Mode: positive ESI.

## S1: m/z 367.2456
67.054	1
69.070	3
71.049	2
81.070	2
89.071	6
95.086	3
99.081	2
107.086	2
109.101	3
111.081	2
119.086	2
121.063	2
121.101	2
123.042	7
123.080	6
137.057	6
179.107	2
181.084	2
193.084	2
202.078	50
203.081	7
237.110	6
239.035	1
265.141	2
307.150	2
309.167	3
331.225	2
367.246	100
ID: Ion formula C19H36NaO5+; adduct and structure open. This ion alone may not settle the call. Observed at 569 s.

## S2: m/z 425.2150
69.070	4
81.070	4 C6H9+
81.930	3
83.085	6 C6H11+
95.086	9 C7H11+
97.065	5 C6H9O+
109.101	6 C8H13+
113.060	4
123.042	11 C5H8NaO2+
123.081	6 C8H11O+
125.096	4 C8H13O+
137.057	4 C6H10NaO2+
181.084	8 C8H14NaO3+
202.078	100
203.083	17
237.110	6 C11H18NaO4+
253.105	5 C11H18NaO5+
253.142	4 C12H22NaO4+
263.257	5
295.152	7 C14H24NaO5+
307.341	3
308.259	4
309.261	8
351.177	4
362.214	4
367.210	4
379.303	15
425.215	46 C20H34NaO8+ precursor
ID: Tentative composition C20H34NaO8+. The call may need more than this one scan. Observed at 569 s.

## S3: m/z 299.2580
57.070	17 C4H9+
67.054	9 C5H7+
69.070	13 C5H9+
71.086	16 C5H11+
81.070	21 C6H9+
83.085	16 C6H11+
85.065	8 C5H9O+
85.101	6 C6H13+
93.070	6 C7H9+
95.085	25 C7H11+
97.065	6 C6H9O+
97.101	19 C7H13+
107.086	8 C8H11+
109.101	17 C8H13+
111.117	11 C8H15+
119.086	7 C9H11+
123.080	7 C8H11O+
123.117	11 C9H15+
133.101	7 C10H13+
141.128	12 C9H17O+
147.117	6 C11H15+
155.143	15 C10H19O+
202.078	100
203.083	12
235.242	7 C17H31+
245.227	10 C18H29+
263.237	12 C18H31O+
299.256	23 C18H35O3+ precursor
ID: Likely formula C18H34O3 ([M+H]+, ion C18H35O3+). Observed at 570 s.

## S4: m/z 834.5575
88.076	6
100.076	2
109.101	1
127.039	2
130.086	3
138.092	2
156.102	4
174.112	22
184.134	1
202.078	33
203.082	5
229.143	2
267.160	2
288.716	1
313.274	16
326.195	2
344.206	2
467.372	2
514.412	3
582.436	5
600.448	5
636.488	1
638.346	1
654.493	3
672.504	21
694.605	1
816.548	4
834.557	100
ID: Precursor loses H2O to 816.548, C6H10O5 to 672.504. Fragments with one fitting formula: 174.112 C8H16NO3+, 156.102 C8H14NO2+, 138.092 C8H12NO+, 130.086 C6H12NO2+, 127.039 C6H7O3+, 100.076 C5H10NO+, 88.076 C4H10NO+. No confident formula. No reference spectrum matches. Observed at 570 s.

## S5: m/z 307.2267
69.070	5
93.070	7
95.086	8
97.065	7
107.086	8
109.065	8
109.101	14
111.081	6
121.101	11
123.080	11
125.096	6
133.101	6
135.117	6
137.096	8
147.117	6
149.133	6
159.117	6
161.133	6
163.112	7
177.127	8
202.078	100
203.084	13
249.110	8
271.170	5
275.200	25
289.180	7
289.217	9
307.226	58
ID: Ion formula C19H31O3+; adduct and structure open. Observed at 571 s.

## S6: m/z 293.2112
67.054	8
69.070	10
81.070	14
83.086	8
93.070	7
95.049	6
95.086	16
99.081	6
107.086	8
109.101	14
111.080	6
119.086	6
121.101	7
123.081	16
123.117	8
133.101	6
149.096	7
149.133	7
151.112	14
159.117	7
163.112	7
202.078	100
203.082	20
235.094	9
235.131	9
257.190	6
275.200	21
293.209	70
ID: Precursor loses H2O to 275.200. Fragments with one fitting formula: 163.112 C11H15O+, 159.117 C12H15+, 151.112 C10H15O+, 149.133 C11H17+, 149.096 C10H13O+, 133.101 C10H13+, 123.117 C9H15+, 123.081 C8H11O+, 121.101 C9H13+, 119.086 C9H11+, 111.080 C7H11O+, 109.101 C8H13+, 107.086 C8H11+, 99.081 C6H11O+, 95.086 C7H11+, 95.049 C6H7O+, 93.070 C7H9+, 83.086 C6H11+, 81.070 C6H9+, 69.070 C5H9+, 67.054 C5H7+. No confident formula. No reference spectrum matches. Observed at 571 s.

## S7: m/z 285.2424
55.054	2
57.033	7 C3H5O+
57.070	21 C4H9+
67.054	3 C5H7+
69.070	7 C5H9+
71.086	18 C5H11+
81.070	9 C6H9+
83.085	5 C6H11+
85.101	11 C6H13+
93.070	2
95.086	14 C7H11+
97.065	4 C6H9O+
97.101	6 C7H13+
101.060	3 C5H9O2+
103.076	3 C5H11O2+
109.101	7 C8H13+
113.060	3 C6H9O2+
123.080	4 C8H11O+
123.117	4 C9H15+
137.096	2
161.133	4
193.196	2
195.787	2
202.078	58
203.083	11
211.206	5 C14H27O+
229.216	3 C14H29O2+
285.243	100 C17H33O3+ precursor
ID: Ion formula C17H33O3+; adduct and structure open. Observed at 571 s.

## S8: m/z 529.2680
71.086	4
81.070	5 C6H9+
95.085	4
97.101	3
109.101	3
119.086	3
123.042	4
134.822	3
202.078	100
203.082	16
211.206	8 C14H27O+
285.243	22 C17H33O3+
362.709	3
449.459	3
529.262	3 C23H45O11S+ precursor
ID: Likely the lipid SQMG 14:0 (C23H44O11S, [M+H]+). This ion alone may not settle the call. Observed at 572 s.

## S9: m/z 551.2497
88.981	3
95.086	5 C7H11+
97.065	5 C6H9O+
97.101	3
109.101	4
123.042	6 C5H8NaO2+
165.052	4
202.078	100
203.082	16
325.235	62 C17H34NaO4+
341.051	4
551.250	28 C23H44NaO11S+ precursor
ID: Likely the lipid SQMG 14:0 (C23H44O11S, [M+Na]+). This scan alone may not settle the call. Observed at 572 s.

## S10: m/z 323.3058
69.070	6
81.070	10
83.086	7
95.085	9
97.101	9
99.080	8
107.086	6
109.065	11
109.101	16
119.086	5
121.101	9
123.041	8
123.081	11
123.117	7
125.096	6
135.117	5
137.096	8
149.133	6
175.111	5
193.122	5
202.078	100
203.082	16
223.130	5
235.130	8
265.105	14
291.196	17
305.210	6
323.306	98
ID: Fragments with one fitting formula: 149.133 C11H17+, 137.096 C9H13O+, 135.117 C10H15+, 125.096 C8H13O+, 123.117 C9H15+, 123.081 C8H11O+, 121.101 C9H13+, 119.086 C9H11+, 109.101 C8H13+, 109.065 C7H9O+, 107.086 C8H11+, 99.080 C6H11O+, 97.101 C7H13+, 95.085 C7H11+, 83.086 C6H11+, 81.070 C6H9+, 69.070 C5H9+. No confident formula. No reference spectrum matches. Observed at 572 s.

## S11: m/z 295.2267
67.054	9 C5H7+
69.070	14 C5H9+
81.070	11 C6H9+
83.086	13 C6H11+
93.070	11 C7H9+
95.085	16 C7H11+
97.065	9 C6H9O+
99.080	9 C6H11O+
107.086	15 C8H11+
109.101	52 C8H13+
119.086	9 C9H11+
121.101	12 C9H13+
123.042	13
123.081	18 C8H11O+
123.117	17 C9H15+
135.117	14 C10H15+
137.096	20 C9H13O+
149.132	71 C11H17+
201.164	11 C15H21+
202.078	87
203.086	13
219.174	12 C15H23O+
235.206	9 C16H27O+
237.110	18
259.206	13 C18H27O+
277.180	9
277.216	41 C18H29O2+
295.227	100 C18H31O3+ precursor
ID: Likely formula C18H30O3 ([M+H]+, ion C18H31O3+). Observed at 572 s.

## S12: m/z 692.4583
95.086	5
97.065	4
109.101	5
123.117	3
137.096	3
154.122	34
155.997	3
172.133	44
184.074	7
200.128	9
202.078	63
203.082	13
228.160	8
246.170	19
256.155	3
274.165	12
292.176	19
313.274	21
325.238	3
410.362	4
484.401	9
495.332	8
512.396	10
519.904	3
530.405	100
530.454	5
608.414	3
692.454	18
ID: Precursor loses C6H10O5 to 530.405. Fragments with one fitting formula: 172.133 C9H18NO2+, 154.122 C9H16NO+, 109.101 C8H13+, 95.086 C7H11+. No confident formula. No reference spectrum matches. Observed at 573 s.

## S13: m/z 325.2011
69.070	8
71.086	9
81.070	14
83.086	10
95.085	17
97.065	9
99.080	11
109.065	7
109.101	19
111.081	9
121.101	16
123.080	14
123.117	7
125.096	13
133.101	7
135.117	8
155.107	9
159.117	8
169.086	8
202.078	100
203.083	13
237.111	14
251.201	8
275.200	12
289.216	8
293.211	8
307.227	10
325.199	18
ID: Tentative composition C18H29O5+. This scan alone may not settle the call. Observed at 573 s.

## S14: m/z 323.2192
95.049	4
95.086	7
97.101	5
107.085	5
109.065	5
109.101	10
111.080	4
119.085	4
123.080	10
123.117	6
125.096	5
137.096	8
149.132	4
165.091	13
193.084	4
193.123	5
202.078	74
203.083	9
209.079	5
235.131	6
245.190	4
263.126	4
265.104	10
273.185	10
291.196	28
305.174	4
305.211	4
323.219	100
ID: Ion formula C17H32NaO4+; adduct and structure open. This ion alone may not settle the call. Observed at 575 s.

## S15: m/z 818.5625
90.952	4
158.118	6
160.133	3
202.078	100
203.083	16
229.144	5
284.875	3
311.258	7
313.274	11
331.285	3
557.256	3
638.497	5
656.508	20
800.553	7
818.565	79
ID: Precursor loses C6H10O5 to 656.508. Fragments with one fitting formula: 158.118 C8H16NO2+. No confident formula. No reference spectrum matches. Observed at 577 s.

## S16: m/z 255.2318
57.070	41 C4H9+
69.070	39 C5H9+
71.086	40 C5H11+
81.070	26 C6H9+
83.085	45 C6H11+
85.101	27 C6H13+
93.070	14 C7H9+
95.085	32 C7H11+
97.065	21 C6H9O+
97.101	36 C7H13+
107.085	18 C8H11+
109.101	23 C8H13+
111.080	22 C7H11O+
111.117	16 C8H15+
121.101	30 C9H13+
123.117	14 C9H15+
125.096	20 C8H13O+
135.117	34 C10H15+
137.133	12 C10H17+
139.112	25 C9H15O+
149.133	33
153.127	17 C10H17O+
163.148	23
202.078	100
203.081	15
219.211	61 C16H27+
237.221	37 C16H29O+
255.232	12 C16H31O2+ precursor
ID: Ion formula C16H31O2+; adduct and structure open. Observed at 577 s.

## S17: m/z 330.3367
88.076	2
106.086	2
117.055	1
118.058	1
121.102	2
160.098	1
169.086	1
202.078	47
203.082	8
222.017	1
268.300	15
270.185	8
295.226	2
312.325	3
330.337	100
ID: Likely formula C20H43NO2 ([M+H]+, ion C20H44NO2+). Observed at 577 s.

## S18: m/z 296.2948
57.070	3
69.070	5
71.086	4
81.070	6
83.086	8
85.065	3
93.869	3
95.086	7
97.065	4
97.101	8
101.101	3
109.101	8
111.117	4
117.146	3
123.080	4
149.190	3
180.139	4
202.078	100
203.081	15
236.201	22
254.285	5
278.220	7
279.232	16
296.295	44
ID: Tentative composition C19H38NO+. The call may need more than this one scan. Much of the strong signal is not assigned to this ion. Observed at 578 s.

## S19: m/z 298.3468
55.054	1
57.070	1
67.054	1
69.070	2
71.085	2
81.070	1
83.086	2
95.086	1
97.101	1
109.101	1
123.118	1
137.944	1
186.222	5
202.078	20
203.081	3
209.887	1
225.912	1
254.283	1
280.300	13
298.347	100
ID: Tentative composition C20H44N+. Observed at 579 s.

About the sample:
Listed for the study as a whole: Synechococcus, environmental samples
MS platform: Orbitrap Exploris 480
Material: algal extract only
Method: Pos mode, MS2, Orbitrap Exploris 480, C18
Data set: DOM Interlab Ring Trial LCMS - Lab 26
Tags: LCMS, DOM, Algal, Interlab
